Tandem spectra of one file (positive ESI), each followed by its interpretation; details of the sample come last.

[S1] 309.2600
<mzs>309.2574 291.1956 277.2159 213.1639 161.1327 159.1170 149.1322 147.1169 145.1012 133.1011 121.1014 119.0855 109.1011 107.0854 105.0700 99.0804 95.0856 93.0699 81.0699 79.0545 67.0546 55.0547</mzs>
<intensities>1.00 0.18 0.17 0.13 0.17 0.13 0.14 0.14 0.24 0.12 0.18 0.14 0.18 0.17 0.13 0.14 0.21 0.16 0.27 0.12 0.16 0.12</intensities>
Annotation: Low-mass fragments fit 149.1322 C11H17+, 121.1014 C9H13+, 109.1011 C8H13+, 107.0854 C8H11+, 105.0700 C8H9+, 99.0804 C6H11O+, 95.0856 C7H11+, 93.0699 C7H9+, 81.0699 C6H9+, 79.0545 C6H7+, 67.0546 C5H7+, 55.0547 C4H7+. It comes off at 314 s.

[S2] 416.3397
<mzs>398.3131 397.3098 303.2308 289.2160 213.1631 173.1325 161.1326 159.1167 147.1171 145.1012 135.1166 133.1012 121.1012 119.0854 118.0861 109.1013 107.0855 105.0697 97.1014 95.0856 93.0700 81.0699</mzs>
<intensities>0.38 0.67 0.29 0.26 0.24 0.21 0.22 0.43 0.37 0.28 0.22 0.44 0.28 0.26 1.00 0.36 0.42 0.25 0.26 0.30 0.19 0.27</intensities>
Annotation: Low-mass fragments fit 173.1325 C13H17+, 161.1326 C12H17+, 159.1167 C12H15+, 147.1171 C11H15+, 145.1012 C11H13+, 135.1166 C10H15+, 133.1012 C10H13+, 121.1012 C9H13+, 119.0854 C9H11+, 118.0861 C5H12NO2+, 109.1013 C8H13+, 107.0855 C8H11+, 105.0697 C8H9+, 97.1014 C7H13+, 95.0856 C7H11+, 93.0700 C7H9+, 81.0699 C6H9+. It comes off at 315 s.

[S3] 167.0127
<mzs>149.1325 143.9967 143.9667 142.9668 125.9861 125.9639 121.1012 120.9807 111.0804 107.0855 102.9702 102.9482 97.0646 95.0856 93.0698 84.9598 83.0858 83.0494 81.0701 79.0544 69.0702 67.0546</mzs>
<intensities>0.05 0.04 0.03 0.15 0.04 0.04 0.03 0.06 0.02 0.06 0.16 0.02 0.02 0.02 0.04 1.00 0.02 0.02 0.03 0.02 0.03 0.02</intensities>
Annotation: Reads as inorganic or metal-containing ion. This scan alone may not settle the call. It comes off at 316 s.

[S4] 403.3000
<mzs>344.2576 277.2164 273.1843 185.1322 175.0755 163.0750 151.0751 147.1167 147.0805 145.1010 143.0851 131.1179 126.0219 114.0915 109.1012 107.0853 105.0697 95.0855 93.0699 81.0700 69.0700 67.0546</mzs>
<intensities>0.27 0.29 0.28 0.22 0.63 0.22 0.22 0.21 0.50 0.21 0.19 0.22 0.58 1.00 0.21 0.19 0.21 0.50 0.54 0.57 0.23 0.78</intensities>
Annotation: Low-mass fragments fit 147.1167 C11H15+, 145.1010 C11H13+, 143.0851 C11H11+, 131.1179 C6H15N2O+, 114.0915 C6H12NO+, 109.1012 C8H13+, 107.0853 C8H11+, 105.0697 C8H9+, 95.0855 C7H11+, 93.0699 C7H9+, 81.0700 C6H9+, 69.0700 C5H9+, 67.0546 C5H7+. It comes off at 316 s.

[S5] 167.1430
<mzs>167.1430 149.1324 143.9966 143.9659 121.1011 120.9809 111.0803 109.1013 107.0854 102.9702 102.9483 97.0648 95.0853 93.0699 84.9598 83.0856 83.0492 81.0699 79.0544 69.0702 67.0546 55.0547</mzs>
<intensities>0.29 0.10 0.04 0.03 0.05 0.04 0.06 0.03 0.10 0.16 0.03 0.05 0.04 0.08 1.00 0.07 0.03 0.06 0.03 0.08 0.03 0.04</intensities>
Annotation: Ion formula C11H19O+; adduct and structure open. Some main peaks are unassigned, so the spectrum may be mixed. It comes off at 317 s.

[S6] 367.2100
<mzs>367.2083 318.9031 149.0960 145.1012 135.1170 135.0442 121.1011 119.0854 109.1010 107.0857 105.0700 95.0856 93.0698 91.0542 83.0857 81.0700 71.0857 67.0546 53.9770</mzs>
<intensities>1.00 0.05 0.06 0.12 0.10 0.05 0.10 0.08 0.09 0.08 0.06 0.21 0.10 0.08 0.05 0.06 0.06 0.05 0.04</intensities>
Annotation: Low-mass fragments fit 149.0960 C10H13O+, 145.1012 C11H13+, 135.1170 C10H15+, 121.1011 C9H13+, 119.0854 C9H11+, 109.1010 C8H13+, 107.0857 C8H11+, 105.0700 C8H9+, 95.0856 C7H11+, 93.0698 C7H9+, 91.0542 C7H7+, 83.0857 C6H11+, 81.0700 C6H9+, 71.0857 C5H11+, 67.0546 C5H7+. Commonly read as 91.0542 (benzyl or tropylium), though other structures fit. Candidate ion formulas, none certain: C20H31O6+ 0.42. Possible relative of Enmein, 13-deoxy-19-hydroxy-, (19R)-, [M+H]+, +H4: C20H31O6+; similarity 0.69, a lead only. It comes off at 317 s.

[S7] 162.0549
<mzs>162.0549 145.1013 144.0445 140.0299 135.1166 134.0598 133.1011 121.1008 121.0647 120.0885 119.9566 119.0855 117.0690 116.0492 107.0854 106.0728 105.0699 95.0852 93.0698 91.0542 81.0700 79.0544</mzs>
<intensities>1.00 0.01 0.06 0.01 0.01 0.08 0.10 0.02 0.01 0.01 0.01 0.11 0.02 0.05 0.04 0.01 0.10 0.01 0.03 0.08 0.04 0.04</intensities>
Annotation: C9H8NO2+; most likely C9H7NO2 as [M+H]+. No structure assigned. It comes off at 318 s.

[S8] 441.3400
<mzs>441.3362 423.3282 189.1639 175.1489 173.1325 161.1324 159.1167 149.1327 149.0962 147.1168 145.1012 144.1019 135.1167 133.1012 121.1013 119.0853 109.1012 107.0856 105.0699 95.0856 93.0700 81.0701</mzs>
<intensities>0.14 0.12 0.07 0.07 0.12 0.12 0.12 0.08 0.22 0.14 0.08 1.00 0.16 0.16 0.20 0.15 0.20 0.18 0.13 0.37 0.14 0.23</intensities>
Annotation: Low-mass fragments fit 173.1325 C13H17+, 161.1324 C12H17+, 159.1167 C12H15+, 149.1327 C11H17+, 149.0962 C10H13O+, 147.1168 C11H15+, 145.1012 C11H13+, 144.1019 C7H14NO2+, 135.1167 C10H15+, 133.1012 C10H13+, 121.1013 C9H13+, 119.0853 C9H11+, 109.1012 C8H13+, 107.0856 C8H11+, 105.0699 C8H9+, 95.0856 C7H11+, 93.0700 C7H9+, 81.0701 C6H9+. It comes off at 320 s.

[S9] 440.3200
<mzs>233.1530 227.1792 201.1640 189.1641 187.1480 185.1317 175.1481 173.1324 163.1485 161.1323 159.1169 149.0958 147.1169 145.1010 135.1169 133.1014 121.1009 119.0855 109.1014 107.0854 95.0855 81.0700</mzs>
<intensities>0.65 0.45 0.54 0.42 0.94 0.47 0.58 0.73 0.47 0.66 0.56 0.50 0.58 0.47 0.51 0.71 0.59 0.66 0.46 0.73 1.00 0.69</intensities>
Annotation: Low-mass fragments fit 173.1324 C13H17+, 163.1485 C12H19+, 161.1323 C12H17+, 159.1169 C12H15+, 149.0958 C10H13O+, 147.1169 C11H15+, 145.1010 C11H13+, 135.1169 C10H15+, 133.1014 C10H13+, 121.1009 C9H13+, 119.0855 C9H11+, 109.1014 C8H13+, 107.0854 C8H11+, 95.0855 C7H11+, 81.0700 C6H9+. Candidate ion formulas, none certain: C25H46NO3S+ 0.37; C21H46NO8+ 0.16. It comes off at 322 s.

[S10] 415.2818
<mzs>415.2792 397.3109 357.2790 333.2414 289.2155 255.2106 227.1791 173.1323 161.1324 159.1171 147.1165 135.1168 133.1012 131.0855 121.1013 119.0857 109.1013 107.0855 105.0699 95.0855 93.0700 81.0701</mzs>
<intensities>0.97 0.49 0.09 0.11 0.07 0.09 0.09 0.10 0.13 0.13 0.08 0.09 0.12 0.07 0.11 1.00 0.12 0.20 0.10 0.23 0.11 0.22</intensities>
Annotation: Low-mass fragments fit 173.1323 C13H17+, 161.1324 C12H17+, 159.1171 C12H15+, 147.1165 C11H15+, 135.1168 C10H15+, 133.1012 C10H13+, 131.0855 C10H11+, 121.1013 C9H13+, 119.0857 C9H11+, 109.1013 C8H13+, 107.0855 C8H11+, 105.0699 C8H9+, 95.0855 C7H11+, 93.0700 C7H9+, 81.0701 C6H9+. It comes off at 323 s.

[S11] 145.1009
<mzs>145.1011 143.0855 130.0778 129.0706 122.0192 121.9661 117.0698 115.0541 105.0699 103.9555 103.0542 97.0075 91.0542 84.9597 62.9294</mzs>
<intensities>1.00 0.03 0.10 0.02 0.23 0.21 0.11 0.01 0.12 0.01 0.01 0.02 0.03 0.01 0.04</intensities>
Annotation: Ion formula probably C11H13+. Possibly formed in the source. It comes off at 325 s.

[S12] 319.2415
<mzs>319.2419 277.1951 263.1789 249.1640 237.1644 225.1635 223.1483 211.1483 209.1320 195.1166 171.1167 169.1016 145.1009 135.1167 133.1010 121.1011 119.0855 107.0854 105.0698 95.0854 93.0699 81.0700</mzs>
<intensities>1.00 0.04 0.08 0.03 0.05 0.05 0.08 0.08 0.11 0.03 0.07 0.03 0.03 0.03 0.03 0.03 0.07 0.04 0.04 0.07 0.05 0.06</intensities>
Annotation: Ion formula probably C24H31+. This ion alone may not settle the call. It comes off at 326 s.
Peak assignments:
- 81.0700 C6H9+
- 93.0699 C7H9+
- 95.0854 C7H11+
- 105.0698 C8H9+
- 107.0854 C8H11+
- 119.0855 C9H11+
- 121.1011 C9H13+
- 133.1010 C10H13+
- 135.1167 C10H15+
- 145.1009 C11H13+
- 169.1016 C13H13+
- 171.1167 C13H15+
- 195.1166 C15H15+
- 209.1320 C16H17+
- 211.1483 C16H19+
- 223.1483 C17H19+
- 225.1635 C17H21+
- 237.1644 C18H21+
- 249.1640 C19H21+
- 263.1789 C20H23+
- 277.1951 C21H25+
- 319.2419 C24H31+ (precursor)

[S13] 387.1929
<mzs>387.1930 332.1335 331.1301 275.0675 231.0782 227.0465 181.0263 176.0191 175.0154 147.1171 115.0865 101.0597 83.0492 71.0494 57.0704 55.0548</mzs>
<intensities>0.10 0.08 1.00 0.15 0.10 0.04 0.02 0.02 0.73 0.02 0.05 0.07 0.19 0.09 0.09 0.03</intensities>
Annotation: Ion formula probably C21H27N2O5+. It comes off at 328 s.
Peak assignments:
- 57.0704 C4H9+
- 71.0494 C4H7O+
- 83.0492 C5H7O+
- 101.0597 C5H9O2+
- 115.0865 C5H11N2O+
- 331.1301 C17H19N2O5+
- 387.1930 C21H27N2O5+ (precursor)

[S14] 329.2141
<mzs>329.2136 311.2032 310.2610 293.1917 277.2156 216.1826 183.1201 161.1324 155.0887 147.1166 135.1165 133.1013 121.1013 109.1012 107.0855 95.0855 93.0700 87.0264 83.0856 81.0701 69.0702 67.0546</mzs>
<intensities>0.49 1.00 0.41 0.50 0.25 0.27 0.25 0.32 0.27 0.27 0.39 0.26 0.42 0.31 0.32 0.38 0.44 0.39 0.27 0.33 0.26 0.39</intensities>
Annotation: Neutral losses: H2O to 311.2032. Low-mass fragments fit 135.1165 C10H15+, 121.1013 C9H13+, 109.1012 C8H13+, 107.0855 C8H11+, 95.0855 C7H11+, 93.0700 C7H9+, 83.0856 C6H11+, 81.0701 C6H9+, 69.0702 C5H9+, 67.0546 C5H7+. It comes off at 328 s.

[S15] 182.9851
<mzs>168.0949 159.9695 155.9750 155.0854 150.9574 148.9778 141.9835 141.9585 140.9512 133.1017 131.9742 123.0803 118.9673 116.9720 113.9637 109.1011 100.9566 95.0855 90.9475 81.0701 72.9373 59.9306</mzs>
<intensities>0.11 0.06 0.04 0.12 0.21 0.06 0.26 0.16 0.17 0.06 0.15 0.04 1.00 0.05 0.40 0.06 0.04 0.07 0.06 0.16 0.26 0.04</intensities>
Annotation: Reads as inorganic or metal-containing ion. It comes off at 328 s.

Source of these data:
Organism: Mus musculus
Instrument: Q Exactive
Preparation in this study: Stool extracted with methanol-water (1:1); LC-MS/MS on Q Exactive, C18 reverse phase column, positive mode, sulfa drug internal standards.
Sample metadata: time: post stress; method: C18 reverse phase, positive mode, Q Exactive; strain: C57BL/6N; material: stool; treatment: MV; sleep: ad libitum; latitude and longitude as deposited: 42.06 N, 87.67 W; extract: methanol-water (1:1)
Study: ONR Primary - Stool
Accession: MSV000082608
